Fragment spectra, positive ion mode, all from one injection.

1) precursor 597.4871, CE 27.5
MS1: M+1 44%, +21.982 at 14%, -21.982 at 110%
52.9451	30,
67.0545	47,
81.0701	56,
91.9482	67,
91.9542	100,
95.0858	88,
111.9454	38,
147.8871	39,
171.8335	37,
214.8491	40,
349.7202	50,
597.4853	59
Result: Ion formula probably C39H65O4+. Much of the strong signal is not assigned to this ion. Observed at 1112 s.

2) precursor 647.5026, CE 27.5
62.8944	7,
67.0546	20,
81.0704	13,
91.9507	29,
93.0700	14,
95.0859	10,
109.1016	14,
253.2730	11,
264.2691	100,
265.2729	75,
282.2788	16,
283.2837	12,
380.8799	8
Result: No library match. No confident formula. Fragments with one fitting formula: 109.1016 C8H13+, 95.0859 C7H11+, 93.0700 C7H9+, 81.0704 C6H9+, 67.0546 C5H7+. The spectrum may be mixed. Observed at 1115 s.

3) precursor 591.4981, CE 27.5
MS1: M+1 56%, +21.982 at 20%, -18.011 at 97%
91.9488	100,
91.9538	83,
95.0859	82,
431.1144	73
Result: Ion formula probably C37H67O5+. Much of the strong signal is not assigned to this ion. Observed at 1117 s.

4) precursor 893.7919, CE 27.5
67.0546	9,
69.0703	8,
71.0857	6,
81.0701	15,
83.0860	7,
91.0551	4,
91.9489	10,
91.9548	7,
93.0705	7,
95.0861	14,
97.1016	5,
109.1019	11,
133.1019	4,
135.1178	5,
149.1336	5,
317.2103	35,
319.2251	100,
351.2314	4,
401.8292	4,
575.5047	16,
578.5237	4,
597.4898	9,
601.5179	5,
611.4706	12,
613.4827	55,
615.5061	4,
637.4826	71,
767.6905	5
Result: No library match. No confident formula. Fragments with one fitting formula: 149.1336 C11H17+, 109.1019 C8H13+, 95.0861 C7H11+, 93.0705 C7H9+, 83.0860 C6H11+, 81.0701 C6H9+, 71.0857 C5H11+, 69.0703 C5H9+, 67.0546 C5H7+. The spectrum may be mixed. Observed at 1120 s.

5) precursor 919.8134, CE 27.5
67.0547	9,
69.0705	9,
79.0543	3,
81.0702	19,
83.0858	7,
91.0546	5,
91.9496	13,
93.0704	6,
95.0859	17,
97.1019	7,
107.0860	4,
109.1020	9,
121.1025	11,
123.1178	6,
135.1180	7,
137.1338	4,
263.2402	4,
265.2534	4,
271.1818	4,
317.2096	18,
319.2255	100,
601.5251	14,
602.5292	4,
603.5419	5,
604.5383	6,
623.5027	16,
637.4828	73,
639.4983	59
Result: Ion formula probably C57H108NO7+. What was isolated is the M+1 isotope of that ion. The spectrum may be mixed. Observed at 1120 s.

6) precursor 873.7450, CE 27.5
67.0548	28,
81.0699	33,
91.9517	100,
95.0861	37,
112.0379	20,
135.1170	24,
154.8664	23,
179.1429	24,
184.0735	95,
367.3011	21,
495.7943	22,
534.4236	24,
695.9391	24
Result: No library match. No confident formula. Fragments with one fitting formula: 135.1170 C10H15+, 95.0861 C7H11+, 81.0699 C6H9+, 67.0548 C5H7+. The spectrum may be mixed. Observed at 1120 s.

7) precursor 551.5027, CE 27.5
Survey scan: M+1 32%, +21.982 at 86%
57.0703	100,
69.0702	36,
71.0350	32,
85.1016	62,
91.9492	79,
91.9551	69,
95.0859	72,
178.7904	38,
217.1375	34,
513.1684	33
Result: Ion formula probably C35H67O4+. Observed at 1122 s.

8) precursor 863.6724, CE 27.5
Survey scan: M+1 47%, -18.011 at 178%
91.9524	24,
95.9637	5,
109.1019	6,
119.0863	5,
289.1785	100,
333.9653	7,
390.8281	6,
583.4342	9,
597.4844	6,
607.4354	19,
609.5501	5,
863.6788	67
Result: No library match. No confident formula. Fragments with one fitting formula: 119.0863 C9H11+, 109.1019 C8H13+. Observed at 1126 s.

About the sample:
Species: Mus musculus
Acquired on: Thermo Q Exactive Orbitrap
Material: blood plasma
Medium: control diet
Treatment: vehicle
Sample: chromatography: Reversed phase; Thermo Acclaim C30 (150 x 2.1mm,3um); sample source: Plasma; diet: ctrl
Title: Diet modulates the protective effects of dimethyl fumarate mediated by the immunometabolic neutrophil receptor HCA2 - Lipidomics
